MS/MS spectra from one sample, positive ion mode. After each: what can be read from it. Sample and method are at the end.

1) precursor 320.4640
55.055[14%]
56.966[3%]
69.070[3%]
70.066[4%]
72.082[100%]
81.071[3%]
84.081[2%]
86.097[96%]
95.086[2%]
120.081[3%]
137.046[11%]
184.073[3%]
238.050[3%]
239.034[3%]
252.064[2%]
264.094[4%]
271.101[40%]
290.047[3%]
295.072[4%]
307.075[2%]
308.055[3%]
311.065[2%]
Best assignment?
By mass alone: 86.097 C5H12N+, 72.082 C4H10N+, 55.055 C4H7+. Eluted at 3.3 min.

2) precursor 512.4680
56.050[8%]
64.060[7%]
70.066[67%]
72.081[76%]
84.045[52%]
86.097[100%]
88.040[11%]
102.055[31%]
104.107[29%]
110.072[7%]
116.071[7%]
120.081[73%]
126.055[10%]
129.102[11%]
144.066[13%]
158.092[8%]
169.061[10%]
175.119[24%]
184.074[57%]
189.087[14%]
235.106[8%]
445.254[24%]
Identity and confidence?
Ranked ion formulas (unconfirmed): C31H62NO4+, score 0.67. Under C31H62NO4+: fragment formulas: 144.066 C6H10NO3+, 126.055 C6H8NO2+, 120.081 C8H10N+, 116.071 C5H10NO2+, 104.107 C5H14NO+, 102.055 C4H8NO2+, 88.040 C3H6NO2+, 86.097 C5H12N+, 84.045 C4H6NO+, 72.081 C4H10N+, 70.066 C4H8N+, 56.050 C3H6N+. Eluted at 3.3 min.

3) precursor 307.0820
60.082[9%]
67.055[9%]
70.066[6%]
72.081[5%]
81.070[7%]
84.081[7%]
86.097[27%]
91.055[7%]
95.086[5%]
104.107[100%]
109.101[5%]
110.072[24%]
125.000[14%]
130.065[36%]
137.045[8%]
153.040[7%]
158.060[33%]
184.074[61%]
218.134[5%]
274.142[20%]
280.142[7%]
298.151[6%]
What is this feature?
By mass alone: 130.065 C9H8N+, 109.101 C8H13+, 104.107 C5H14NO+, 95.086 C7H11+, 91.055 C7H7+, 86.097 C5H12N+, 84.081 C5H10N+, 81.070 C6H9+, 70.066 C4H8N+, 67.055 C5H7+, 60.082 C3H10N+. Eluted at 3.3 min.

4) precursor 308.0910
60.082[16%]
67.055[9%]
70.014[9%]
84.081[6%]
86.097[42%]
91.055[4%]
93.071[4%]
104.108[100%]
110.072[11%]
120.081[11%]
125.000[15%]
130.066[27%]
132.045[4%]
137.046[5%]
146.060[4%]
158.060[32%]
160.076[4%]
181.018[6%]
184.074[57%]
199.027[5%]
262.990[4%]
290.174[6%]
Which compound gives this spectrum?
By mass alone: 130.066 C9H8N+, 120.081 C8H10N+, 104.108 C5H14NO+, 86.097 C5H12N+, 84.081 C5H10N+, 67.055 C5H7+, 60.082 C3H10N+. Ranked ion formulas (unconfirmed): C10H18N3O6S+, score 0.15. Eluted at 3.3 min.

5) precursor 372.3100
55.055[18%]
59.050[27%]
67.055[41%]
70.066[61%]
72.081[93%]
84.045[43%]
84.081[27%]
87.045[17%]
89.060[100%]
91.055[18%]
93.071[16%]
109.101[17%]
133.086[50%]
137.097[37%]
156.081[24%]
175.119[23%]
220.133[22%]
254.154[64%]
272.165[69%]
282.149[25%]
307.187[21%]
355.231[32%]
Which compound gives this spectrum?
By mass alone: 109.101 C8H13+, 93.071 C7H9+, 91.055 C7H7+, 89.060 C4H9O2+, 87.045 C4H7O2+, 84.081 C5H10N+, 84.045 C4H6NO+, 72.081 C4H10N+, 70.066 C4H8N+, 67.055 C5H7+, 59.050 C3H7O+, 55.055 C4H7+. Eluted at 3.3 min.

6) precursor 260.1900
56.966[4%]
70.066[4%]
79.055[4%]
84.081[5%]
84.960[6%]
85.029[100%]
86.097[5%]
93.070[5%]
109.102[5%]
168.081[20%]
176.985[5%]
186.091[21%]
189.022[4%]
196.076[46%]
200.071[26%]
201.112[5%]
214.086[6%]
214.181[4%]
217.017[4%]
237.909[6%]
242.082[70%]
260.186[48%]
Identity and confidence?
By mass alone: 86.097 C5H12N+, 84.081 C5H10N+. Eluted at 3.3 min.

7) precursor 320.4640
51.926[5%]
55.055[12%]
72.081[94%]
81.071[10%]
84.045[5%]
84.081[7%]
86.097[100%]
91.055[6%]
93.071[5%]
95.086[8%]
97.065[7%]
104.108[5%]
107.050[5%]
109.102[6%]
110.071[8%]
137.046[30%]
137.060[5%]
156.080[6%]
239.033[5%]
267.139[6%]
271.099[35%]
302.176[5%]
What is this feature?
By mass alone: 109.102 C8H13+, 104.108 C5H14NO+, 95.086 C7H11+, 91.055 C7H7+, 86.097 C5H12N+, 84.081 C5H10N+, 84.045 C4H6NO+, 81.071 C6H9+, 72.081 C4H10N+, 55.055 C4H7+. Eluted at 3.3 min.

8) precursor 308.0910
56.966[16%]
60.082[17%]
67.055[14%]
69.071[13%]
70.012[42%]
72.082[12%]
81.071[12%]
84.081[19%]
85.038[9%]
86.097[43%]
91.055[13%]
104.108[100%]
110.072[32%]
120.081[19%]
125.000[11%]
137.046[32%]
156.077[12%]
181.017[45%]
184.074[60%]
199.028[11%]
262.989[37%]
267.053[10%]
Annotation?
Ranked ion formulas (unconfirmed): C18H14NO4+, score 0.69; C10H18N3O6S+, score 0.12. Under C18H14NO4+: fragment formulas: 91.055 C7H7+, 67.055 C5H7+. Eluted at 3.3 min.

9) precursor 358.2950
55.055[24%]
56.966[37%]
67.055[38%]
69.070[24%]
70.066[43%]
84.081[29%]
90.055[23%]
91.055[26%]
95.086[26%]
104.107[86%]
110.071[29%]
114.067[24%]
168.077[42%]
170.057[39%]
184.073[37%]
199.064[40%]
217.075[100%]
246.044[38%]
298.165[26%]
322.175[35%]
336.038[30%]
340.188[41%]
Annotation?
By mass alone: 104.107 C5H14NO+, 95.086 C7H11+, 91.055 C7H7+, 90.055 C3H8NO2+, 84.081 C5H10N+, 70.066 C4H8N+, 69.070 C5H9+, 67.055 C5H7+, 55.055 C4H7+. Eluted at 3.3 min.

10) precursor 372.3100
59.050[23%] <C3H7O+>
67.055[28%] <C5H7+>
70.066[31%] <C4H8N+>
72.081[47%] <C4H10N+>
84.045[18%] <C4H6NO+>
84.081[23%] <C5H10N+>
87.045[9%] <C4H7O2+>
89.060[100%]
91.055[6%] <C7H7+>
103.076[13%] <C5H11O2+>
104.108[9%] <C5H14NO+>
109.102[14%] <C8H13+>
116.071[5%] <C5H10NO2+>
129.102[8%]
133.086[45%]
137.096[28%] <C9H13O+>
147.102[12%] <C7H15O3+>
175.119[13%]
177.112[19%]
220.133[11%]
307.186[12%]
355.231[32%]
Which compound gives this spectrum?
Best ion formula, uncertain: C21H42NO4+. Confidence 0.59. Eluted at 3.3 min.

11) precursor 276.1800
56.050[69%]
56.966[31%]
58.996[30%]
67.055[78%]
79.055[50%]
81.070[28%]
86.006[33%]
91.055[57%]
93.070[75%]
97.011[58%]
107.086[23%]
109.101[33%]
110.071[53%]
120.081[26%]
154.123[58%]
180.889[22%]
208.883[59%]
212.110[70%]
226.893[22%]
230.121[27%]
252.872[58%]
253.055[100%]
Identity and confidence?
The ion is C13H26NO5+. This scan alone may not settle the call. Eluted at 3.3 min.

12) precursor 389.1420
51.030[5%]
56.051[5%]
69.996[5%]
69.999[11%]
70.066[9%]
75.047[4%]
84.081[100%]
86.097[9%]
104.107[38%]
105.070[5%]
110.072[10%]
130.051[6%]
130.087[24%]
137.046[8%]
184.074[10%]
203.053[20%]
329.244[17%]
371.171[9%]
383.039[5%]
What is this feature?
By mass alone: 130.051 C5H8NO3+, 105.070 C8H9+, 104.107 C5H14NO+, 86.097 C5H12N+, 84.081 C5H10N+, 70.066 C4H8N+. Eluted at 3.4 min.

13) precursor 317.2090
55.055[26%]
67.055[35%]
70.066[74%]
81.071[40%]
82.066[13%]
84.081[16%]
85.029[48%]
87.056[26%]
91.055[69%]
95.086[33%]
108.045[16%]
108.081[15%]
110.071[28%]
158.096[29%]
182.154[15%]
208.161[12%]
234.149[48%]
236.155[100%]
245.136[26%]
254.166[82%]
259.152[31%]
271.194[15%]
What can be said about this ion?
By mass alone: 108.081 C7H10N+, 95.086 C7H11+, 91.055 C7H7+, 87.056 C3H7N2O+, 85.029 C4H5O2+, 84.081 C5H10N+, 82.066 C5H8N+, 81.071 C6H9+, 70.066 C4H8N+, 67.055 C5H7+, 55.055 C4H7+. Eluted at 3.4 min.

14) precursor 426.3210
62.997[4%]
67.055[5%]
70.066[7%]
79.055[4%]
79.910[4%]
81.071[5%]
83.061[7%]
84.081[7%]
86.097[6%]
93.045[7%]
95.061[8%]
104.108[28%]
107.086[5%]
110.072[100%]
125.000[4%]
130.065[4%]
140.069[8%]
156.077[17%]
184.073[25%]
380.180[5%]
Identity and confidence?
By mass alone: 107.086 C8H11+, 104.108 C5H14NO+, 95.061 C5H7N2+, 86.097 C5H12N+, 84.081 C5H10N+, 83.061 C4H7N2+, 70.066 C4H8N+. Eluted at 3.4 min.

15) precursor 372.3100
59.050[34%] <C3H7O+>
67.055[26%] <C5H7+>
70.066[31%] <C4H8N+>
72.081[32%] <C4H10N+>
81.071[8%] <C6H9+>
84.045[10%] <C4H6NO+>
84.081[45%] <C5H10N+>
86.097[23%] <C5H12N+>
89.060[100%]
91.055[10%] <C7H7+>
93.070[9%] <C7H9+>
95.086[8%] <C7H11+>
102.055[10%] <C4H8NO2+>
104.107[9%] <C5H14NO+>
109.101[13%] <C8H13+>
110.072[8%]
133.086[72%]
140.068[8%]
147.102[10%] <C7H15O3+>
154.123[14%] <C9H16NO+>
258.132[8%]
355.232[26%]
Best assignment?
Best ion formula, uncertain: C21H42NO4+. Confidence 0.60. Eluted at 3.4 min.

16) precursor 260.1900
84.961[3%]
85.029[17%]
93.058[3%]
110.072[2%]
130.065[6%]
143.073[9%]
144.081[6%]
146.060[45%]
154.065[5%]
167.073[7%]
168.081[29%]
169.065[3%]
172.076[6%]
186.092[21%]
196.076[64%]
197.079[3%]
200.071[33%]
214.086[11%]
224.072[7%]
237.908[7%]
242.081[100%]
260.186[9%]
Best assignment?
No confident match or formula. Eluted at 3.4 min.

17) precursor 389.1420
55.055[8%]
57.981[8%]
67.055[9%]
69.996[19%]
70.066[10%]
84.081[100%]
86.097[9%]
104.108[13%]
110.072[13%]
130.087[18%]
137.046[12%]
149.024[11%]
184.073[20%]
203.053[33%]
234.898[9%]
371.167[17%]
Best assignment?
By mass alone: 104.108 C5H14NO+, 86.097 C5H12N+, 84.081 C5H10N+, 70.066 C4H8N+, 67.055 C5H7+, 55.055 C4H7+. Eluted at 3.4 min.

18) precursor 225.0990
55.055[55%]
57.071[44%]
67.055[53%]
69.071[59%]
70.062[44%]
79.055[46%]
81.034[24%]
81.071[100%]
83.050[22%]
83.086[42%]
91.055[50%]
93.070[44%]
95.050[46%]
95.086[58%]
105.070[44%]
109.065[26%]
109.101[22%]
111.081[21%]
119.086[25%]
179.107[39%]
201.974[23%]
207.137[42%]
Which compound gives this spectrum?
By mass alone: 119.086 C9H11+, 109.101 C8H13+, 105.070 C8H9+, 95.086 C7H11+, 93.070 C7H9+, 91.055 C7H7+, 83.086 C6H11+, 81.071 C6H9+, 79.055 C6H7+, 69.071 C5H9+, 67.055 C5H7+, 57.071 C4H9+, 55.055 C4H7+. Ranked ion formulas (unconfirmed): C9H13N4O3+, score 0.30. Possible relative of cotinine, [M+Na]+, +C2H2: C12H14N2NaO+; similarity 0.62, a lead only. Eluted at 3.4 min.

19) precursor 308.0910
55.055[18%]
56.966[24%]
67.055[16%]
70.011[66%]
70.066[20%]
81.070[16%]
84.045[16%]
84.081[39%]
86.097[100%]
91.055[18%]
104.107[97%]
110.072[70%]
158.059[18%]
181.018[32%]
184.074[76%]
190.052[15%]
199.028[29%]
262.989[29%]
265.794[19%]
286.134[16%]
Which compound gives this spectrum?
Ranked ion formulas (unconfirmed): C18H14NO4+, score 0.59; C10H18N3O6S+, score 0.12. Under C18H14NO4+: peaks explained: 158.059 C10H8NO+, 91.055 C7H7+, 84.045 C4H6NO+, 67.055 C5H7+, 55.055 C4H7+. Eluted at 3.4 min.

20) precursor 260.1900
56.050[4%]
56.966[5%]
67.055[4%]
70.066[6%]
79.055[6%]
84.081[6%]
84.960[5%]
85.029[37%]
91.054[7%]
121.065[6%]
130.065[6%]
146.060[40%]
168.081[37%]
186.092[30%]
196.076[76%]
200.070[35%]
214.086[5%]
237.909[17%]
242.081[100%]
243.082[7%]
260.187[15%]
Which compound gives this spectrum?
By mass alone: 84.081 C5H10N+, 70.066 C4H8N+. Eluted at 3.4 min.

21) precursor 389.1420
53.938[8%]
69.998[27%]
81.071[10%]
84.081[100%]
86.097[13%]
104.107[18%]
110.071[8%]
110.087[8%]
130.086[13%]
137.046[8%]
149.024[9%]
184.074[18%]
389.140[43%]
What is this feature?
By mass alone: 104.107 C5H14NO+, 86.097 C5H12N+, 84.081 C5H10N+, 81.071 C6H9+. Eluted at 3.4 min.

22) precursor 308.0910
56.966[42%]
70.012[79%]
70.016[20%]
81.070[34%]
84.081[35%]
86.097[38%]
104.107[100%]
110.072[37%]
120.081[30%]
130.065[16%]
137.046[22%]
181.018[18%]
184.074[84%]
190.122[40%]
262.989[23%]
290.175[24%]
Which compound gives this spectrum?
By mass alone: 120.081 C8H10N+, 104.107 C5H14NO+, 86.097 C5H12N+, 84.081 C5H10N+, 81.070 C6H9+. Eluted at 3.4 min.

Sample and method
Species: Papio
Acquired on: Q Exactive
Preparation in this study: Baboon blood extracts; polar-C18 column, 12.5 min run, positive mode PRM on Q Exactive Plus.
Material: blood
Method: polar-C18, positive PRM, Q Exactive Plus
Title: Massive UTEP BB Pos PRM 04192019
Repository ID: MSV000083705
